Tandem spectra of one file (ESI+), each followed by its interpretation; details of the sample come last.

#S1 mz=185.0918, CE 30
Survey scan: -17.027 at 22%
185.0919: 100 C8H13N2O3+ (precursor), 183.0480: 36, 168.0959: 24, 157.0970: 25 C7H13N2O2+ (loss of CO), 140.0704: 30 C7H10NO2+ (loss of CH3NO), 139.0865: 20 C7H11N2O+ (loss of CH2O2), 138.0548: 19 C7H8NO2+ (loss of CH5NO), 119.0718: 74, 72.0815: 27 C4H10N+, 70.0658: 76 C4H8N+
Call: C8H13N2O3+; most likely C8H12N2O3 as [M+H]+. No structure assigned. (p = 0.71). Elutes at 8.2 min.
Chance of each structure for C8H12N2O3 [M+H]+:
- 7-(hydroxymethyl)-5,8-diazaspiro[3.5]nonane-6,9-dione, O=C1NC2(CCC2)C(=O)NC1CO, p=10%
- O=C1NC(CO)C(=O)N2CCCC12, p=8%
- something else, p=82%

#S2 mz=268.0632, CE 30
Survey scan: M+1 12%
223.0615: 14, 222.0579: 100 C11H12NO2S+ (loss of CH2O2), 176.0526: 18 C10H10NS+ (loss of C2H4O4), 164.0703: 16 C9H10NO2+, 149.0259: 30, 148.0226: 31 C8H6NS+, 146.0269: 9 C5H8NO2S+, 130.0594: 16, 118.0652: 18 C8H8N+, 105.0007: 8 C3H5O2S+
Call: C12H14NO4S+; most likely C12H13NO4S as [M+H]+. No structure assigned. Class: Carboxylic acids and derivatives. (p = 0.89). Elutes at 8.3 min.
Chance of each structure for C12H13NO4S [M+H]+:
- O=C(O)C1CSC(Cc2ccccc2)(C(=O)O)N1 (in silico), p=17%
- O=C(O)C1CSC(C(C(=O)O)c2ccccc2)N1, p=3%
- something else, p=80%

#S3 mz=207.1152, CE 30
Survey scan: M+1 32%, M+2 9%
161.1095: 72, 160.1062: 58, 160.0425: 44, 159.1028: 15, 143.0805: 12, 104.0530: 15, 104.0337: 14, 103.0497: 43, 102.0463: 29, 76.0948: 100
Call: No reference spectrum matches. No confident formula. Neutral losses: CH2O2 to 161.1095. Elutes at 8.3 min.

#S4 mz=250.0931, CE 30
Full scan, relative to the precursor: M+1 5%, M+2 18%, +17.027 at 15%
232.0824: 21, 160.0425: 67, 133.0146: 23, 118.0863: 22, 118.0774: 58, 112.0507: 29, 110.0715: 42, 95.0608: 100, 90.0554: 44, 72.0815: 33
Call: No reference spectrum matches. No confident formula. Neutral losses: H2O to 232.0824. Low-mass fragments fit 118.0863 C5H12NO2+, 112.0507 C4H6N3O+, 110.0715 C5H8N3+, 95.0608 C5H7N2+, 90.0554 C3H8NO2+, 72.0815 C4H10N+. Often a marker: 110.0715 (histidine immonium); isomers are possible. Elutes at 8.3 min.

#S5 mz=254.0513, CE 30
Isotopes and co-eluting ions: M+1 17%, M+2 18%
165.0037: 41 C5H9O2S2+ (loss of C3H7NO2), 156.0766: 50, 148.0425: 29 C5H10NO2S+, 148.0335: 26, 146.9931: 100 C5H7OS2+, 130.0498: 44 C5H8NO3+, 120.0841: 28 C5H14NS+, 120.0114: 62 C3H6NO2S+, 99.0444: 73 C5H7O2+, 74.0066: 25 C2H4NS+
Call: C8H16NO4S2+; most likely C8H15NO4S2 as [M+H]+. No structure assigned. Class: Carboxylic acids and derivatives. (p = 0.85). Elutes at 8.3 min.
Chance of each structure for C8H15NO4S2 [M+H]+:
- NC(CSCCSCCC(=O)O)C(=O)O (in silico), p=11%
- something else, p=89%

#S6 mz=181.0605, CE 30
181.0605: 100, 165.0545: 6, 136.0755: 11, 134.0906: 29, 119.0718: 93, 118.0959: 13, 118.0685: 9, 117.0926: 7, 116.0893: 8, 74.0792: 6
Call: Ion formula C8H9N2O3+; adduct and structure open. This ion alone may not settle the call. The spectrum may be mixed. Elutes at 8.3 min.

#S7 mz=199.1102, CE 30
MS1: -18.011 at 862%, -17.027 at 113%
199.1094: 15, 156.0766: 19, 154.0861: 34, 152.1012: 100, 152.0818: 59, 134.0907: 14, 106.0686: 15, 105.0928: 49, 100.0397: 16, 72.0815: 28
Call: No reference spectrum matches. No confident formula. Low-mass fragments fit 72.0815 C4H10N+. Elutes at 8.3 min.

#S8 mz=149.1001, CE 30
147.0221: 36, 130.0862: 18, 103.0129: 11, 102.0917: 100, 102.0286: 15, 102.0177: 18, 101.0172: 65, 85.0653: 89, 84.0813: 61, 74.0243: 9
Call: Ion formula C6H14NO3+; adduct and structure open. Class: Carboxylic acids and derivatives. What was isolated is the M+1 isotope of that ion. (p = 0.98) The spectrum may be mixed. Elutes at 8.3 min.

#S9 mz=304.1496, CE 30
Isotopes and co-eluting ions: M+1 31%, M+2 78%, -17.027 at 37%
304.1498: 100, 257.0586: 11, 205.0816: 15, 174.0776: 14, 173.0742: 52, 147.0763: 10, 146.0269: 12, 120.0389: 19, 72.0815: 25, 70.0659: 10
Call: Ion formula probably C12H22N3O6+. This spectrum alone may not be enough to confirm it. Elutes at 8.4 min.

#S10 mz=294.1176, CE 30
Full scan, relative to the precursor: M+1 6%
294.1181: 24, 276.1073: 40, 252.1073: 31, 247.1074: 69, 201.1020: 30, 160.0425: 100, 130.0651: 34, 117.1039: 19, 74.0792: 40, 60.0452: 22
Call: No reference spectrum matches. No confident formula. Neutral losses: H2O to 276.1073, C2H2O to 252.1073. Low-mass fragments fit 130.0651 C9H8N+. Often a marker: 130.0651 (indole methylene); isomers are possible. Elutes at 8.4 min.

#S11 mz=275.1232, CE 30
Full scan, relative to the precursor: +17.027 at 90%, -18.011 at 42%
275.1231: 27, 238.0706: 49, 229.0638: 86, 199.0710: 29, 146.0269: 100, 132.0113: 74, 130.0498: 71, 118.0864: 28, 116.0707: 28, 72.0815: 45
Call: Ion formula probably C11H19N2O6+. This spectrum alone may not be enough to confirm it. Elutes at 8.4 min.

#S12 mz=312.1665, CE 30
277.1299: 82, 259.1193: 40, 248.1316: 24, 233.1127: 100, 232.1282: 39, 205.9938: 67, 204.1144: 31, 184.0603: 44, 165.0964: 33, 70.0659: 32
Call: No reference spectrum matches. No confident formula. Neutral losses: H2O + NH3 to 277.1299. Low-mass fragments fit 70.0659 C4H8N+. Often a marker: 70.0659 (proline immonium); isomers are possible. Elutes at 8.4 min.

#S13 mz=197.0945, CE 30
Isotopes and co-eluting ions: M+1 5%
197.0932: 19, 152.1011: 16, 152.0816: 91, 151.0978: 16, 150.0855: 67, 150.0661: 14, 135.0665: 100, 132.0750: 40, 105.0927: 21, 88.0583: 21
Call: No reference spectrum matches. No confident formula. Elutes at 8.4 min.

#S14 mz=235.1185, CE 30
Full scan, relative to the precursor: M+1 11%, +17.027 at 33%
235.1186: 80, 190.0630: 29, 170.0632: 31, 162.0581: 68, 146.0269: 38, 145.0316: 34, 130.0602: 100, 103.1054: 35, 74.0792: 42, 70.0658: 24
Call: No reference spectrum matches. No confident formula. Low-mass fragments fit 70.0658 C4H8N+. Often a marker: 70.0658 (proline immonium); isomers are possible. Elutes at 8.4 min.

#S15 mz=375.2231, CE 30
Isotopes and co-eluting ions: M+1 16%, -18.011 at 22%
262.1392: 100 C10H20N3O5+, 245.1128: 18 C10H17N2O5+, 244.1287: 22 C10H18N3O4+, 239.1134: 14, 147.1126: 35 C6H15N2O2+, 130.0862: 14 C6H12NO2+, 129.1022: 30 C6H13N2O+, 116.0707: 14 C5H10NO2+, 86.0969: 43 C5H12N+, 84.0813: 19 C5H10N+
Call: Tentatively aspartylisoleucyllysine, CCC(C)C(NC(=O)C(N)CC(=O)O)C(=O)NC(CCCCN)C(=O)O or a related isomer (C16H30N4O6, [M+H]+). Class: Polypeptides. (p = 0.51). Elutes at 8.4 min.

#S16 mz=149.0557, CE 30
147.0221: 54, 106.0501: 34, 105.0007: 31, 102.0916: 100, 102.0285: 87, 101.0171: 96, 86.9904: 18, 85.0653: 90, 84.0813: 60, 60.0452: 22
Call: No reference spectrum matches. No confident formula. Neutral losses: HNCO to 106.0501. Low-mass fragments fit 106.0501 C3H8NO3+. The spectrum may be mixed. Elutes at 8.4 min.

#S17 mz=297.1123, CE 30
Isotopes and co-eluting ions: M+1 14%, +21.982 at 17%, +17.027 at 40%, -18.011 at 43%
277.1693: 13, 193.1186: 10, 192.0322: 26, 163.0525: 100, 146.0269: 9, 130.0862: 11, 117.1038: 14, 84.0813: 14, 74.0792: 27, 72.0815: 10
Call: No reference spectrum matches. No confident formula. Low-mass fragments fit 130.0862 C6H12NO2+, 84.0813 C5H10N+, 72.0815 C4H10N+. Elutes at 8.4 min.

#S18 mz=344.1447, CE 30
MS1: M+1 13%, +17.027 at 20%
281.1967: 49, 197.0918: 100 C9H13N2O3+, 171.0762: 22 C7H11N2O3+, 155.0813: 18 C7H11N2O2+, 151.9833: 22 C2H2NO7+, 148.0602: 32 C5H10NO4+, 146.0269: 34, 127.0866: 22 C6H11N2O+, 122.0271: 26, 102.0553: 42 C4H8NO2+
Call: C14H22N3O7+; most likely C14H21N3O7 as [M+H]+. No structure assigned. A better scan would help confirm this. (p = 0.92). Elutes at 8.4 min.

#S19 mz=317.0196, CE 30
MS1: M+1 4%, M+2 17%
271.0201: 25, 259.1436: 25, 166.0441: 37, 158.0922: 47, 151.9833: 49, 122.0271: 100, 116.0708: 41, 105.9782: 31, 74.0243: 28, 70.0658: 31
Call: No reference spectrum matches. No confident formula. Low-mass fragments fit 116.0708 C5H10NO2+, 74.0243 C2H4NO2+, 70.0658 C4H8N+. Often a marker: 70.0658 (proline immonium); isomers are possible. Elutes at 8.4 min.

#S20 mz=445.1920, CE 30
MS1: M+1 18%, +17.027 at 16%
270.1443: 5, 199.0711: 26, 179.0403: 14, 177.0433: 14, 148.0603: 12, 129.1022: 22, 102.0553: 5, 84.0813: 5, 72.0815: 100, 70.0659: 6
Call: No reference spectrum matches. No confident formula. Low-mass fragments fit 129.1022 C6H13N2O+, 72.0815 C4H10N+, 70.0659 C4H8N+. Elutes at 8.4 min.

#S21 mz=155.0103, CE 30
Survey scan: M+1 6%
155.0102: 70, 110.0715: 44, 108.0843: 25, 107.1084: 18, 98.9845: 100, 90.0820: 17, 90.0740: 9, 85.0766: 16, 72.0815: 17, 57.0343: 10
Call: Ion formula C3H8O5P+; adduct and structure open. Elutes at 8.4 min.

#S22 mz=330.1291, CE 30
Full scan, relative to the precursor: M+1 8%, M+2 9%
284.2068: 47, 207.1343: 17, 199.0711: 28 C8H11N2O4+, 197.0919: 100 C9H13N2O3+, 155.0814: 23 C7H11N2O2+, 134.0447: 17 C4H8NO4+, 127.0866: 30 C6H11N2O+, 116.0708: 22 C5H10NO2+, 115.0868: 19 C5H11N2O+, 70.0659: 90 C4H8N+
Call: Ion formula probably C13H20N3O7+. This ion alone may not settle the call. (p = 0.65). Elutes at 8.4 min.

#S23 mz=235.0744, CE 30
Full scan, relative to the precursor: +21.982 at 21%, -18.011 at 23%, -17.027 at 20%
190.0630: 16, 162.0582: 100 C6H12NO2S+ (loss of C2H3NO2), 147.0763: 19 C5H11N2O3+ (loss of C3H4OS), 146.0269: 29 C5H8NO2S+ (loss of C3H7NO2), 145.0317: 33 C6H9O2S+ (loss of C2H6N2O2), 132.0113: 18 C4H6NO2S+, 130.0603: 65, 103.1054: 24, 74.0792: 30, 60.0452: 29 C2H6NO+
Call: Ion formula probably C8H15N2O4S+. This ion alone may not settle the call. (p = 0.78). Elutes at 8.4 min.

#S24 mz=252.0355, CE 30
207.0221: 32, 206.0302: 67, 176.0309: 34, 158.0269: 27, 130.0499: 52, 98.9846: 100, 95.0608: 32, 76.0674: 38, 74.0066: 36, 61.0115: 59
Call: C8H14NO4S2+; most likely C8H13NO4S2 as [M+H]+. No structure assigned. The spectrum may be mixed. Elutes at 8.5 min.

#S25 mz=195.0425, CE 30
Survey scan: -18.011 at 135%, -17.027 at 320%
195.0424: 100 C5H11N2O4S+ (precursor), 193.1186: 21, 123.0111: 14 C3H7O3S+ (loss of C2H4N2O), 120.9955: 29 C3H5O3S+ (loss of C2H6N2O), 120.0115: 35 C3H6NO2S+ (loss of C2H5NO2), 92.0169: 12 C2H6NOS+, 87.0550: 11 C3H7N2O+, 74.0243: 32 C2H4NO2+, 74.0066: 38 C2H4NS+, 72.0815: 40 C4H10N+
Call: Ion formula probably C5H11N2O4S+. This ion alone may not settle the call. (p = 0.71). Elutes at 8.5 min.

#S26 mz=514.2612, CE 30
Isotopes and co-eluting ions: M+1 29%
514.2614: 100 C21H36N7O8+ (precursor), 386.2220: 17, 385.2188: 85 C16H29N6O5+, 367.2082: 14, 350.1816: 10, 287.1346: 18 C11H19N4O5+, 211.1075: 44 C10H15N2O3+, 115.0868: 13 C5H11N2O+, 112.0871: 12 C5H10N3+, 70.0659: 13 C4H8N+
Call: C21H36N7O8+; most likely C21H35N7O8 as [M+H]+. No structure assigned. (p = 0.78). Elutes at 8.5 min.

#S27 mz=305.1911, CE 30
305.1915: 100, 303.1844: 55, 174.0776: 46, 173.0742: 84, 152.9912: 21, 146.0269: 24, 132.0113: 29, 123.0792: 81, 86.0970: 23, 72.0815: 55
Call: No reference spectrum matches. No confident formula. Low-mass fragments fit 86.0970 C5H12N+, 72.0815 C4H10N+. Often a marker: 86.0970 (leucine or isoleucine immonium); isomers are possible. The spectrum may be mixed. Elutes at 8.5 min.

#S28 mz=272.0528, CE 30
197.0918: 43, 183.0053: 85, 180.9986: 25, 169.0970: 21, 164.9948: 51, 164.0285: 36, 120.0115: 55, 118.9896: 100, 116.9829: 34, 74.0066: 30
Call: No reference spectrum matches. No confident formula. The spectrum may be mixed. Elutes at 8.5 min.

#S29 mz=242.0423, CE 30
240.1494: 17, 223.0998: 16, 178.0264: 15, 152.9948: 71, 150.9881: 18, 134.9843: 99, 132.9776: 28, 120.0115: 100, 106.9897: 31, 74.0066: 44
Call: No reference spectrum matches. No confident formula. Neutral losses: CH2O2 + H2O to 178.0264. Elutes at 8.5 min.

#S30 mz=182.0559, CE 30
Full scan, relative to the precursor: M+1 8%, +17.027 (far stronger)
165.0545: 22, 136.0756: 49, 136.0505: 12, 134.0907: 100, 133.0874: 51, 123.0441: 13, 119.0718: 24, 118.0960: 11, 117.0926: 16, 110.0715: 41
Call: Ion formula C7H8N3O3+; adduct and structure open. This ion alone may not settle the call. Much of the strong signal is not assigned to this ion. Elutes at 8.6 min.

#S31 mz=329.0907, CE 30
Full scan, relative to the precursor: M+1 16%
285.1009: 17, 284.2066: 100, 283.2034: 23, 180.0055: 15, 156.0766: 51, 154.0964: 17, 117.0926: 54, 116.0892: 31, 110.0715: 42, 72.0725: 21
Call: Ion formula C12H17N4O5S+; adduct and structure open. A better scan would help confirm this. Much of the strong signal is not assigned to this ion. Elutes at 8.6 min.

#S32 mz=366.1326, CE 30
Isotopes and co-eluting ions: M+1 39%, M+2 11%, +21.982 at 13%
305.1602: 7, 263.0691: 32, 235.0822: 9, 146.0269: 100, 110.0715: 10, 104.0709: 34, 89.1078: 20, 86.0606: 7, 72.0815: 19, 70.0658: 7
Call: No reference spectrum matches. No confident formula. Low-mass fragments fit 110.0715 C5H8N3+, 104.0709 C4H10NO2+, 89.1078 C4H13N2+, 86.0606 C4H8NO+, 72.0815 C4H10N+, 70.0658 C4H8N+. Elutes at 8.6 min.

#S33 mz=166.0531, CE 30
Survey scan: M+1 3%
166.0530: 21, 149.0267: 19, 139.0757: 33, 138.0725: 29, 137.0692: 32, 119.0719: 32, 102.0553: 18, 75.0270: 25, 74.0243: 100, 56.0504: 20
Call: Tentatively Methionine sulfoxide, C[S+]([O-])CCC(N)C(=O)O (C5H11NO3S, [M+H]+). Elutes at 8.6 min.

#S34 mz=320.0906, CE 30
284.1445: 17, 235.1201: 29, 218.0937: 23 C11H12N3O2+, 147.0762: 23 C5H11N2O3+, 147.0303: 6, 146.0269: 100 C5H8NO2S+, 135.0666: 16, 130.0499: 17 C5H8NO3+, 102.0455: 7, 100.0219: 7 C4H6NS+
Call: Ion formula probably C11H18N3O6S+. Class: Carboxylic acids and derivatives. (p = 0.78) The spectrum may be mixed. Elutes at 8.6 min.

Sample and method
Source: Mus musculus gut microbiota
Mass spectrometer: Thermo Q Exactive Orbitrap
Dose: 4 g/L
Time: 24 h
Treatment: 13C-inulin
Material: culture medium of fecal microbiota
Method: HILIC positive mode
This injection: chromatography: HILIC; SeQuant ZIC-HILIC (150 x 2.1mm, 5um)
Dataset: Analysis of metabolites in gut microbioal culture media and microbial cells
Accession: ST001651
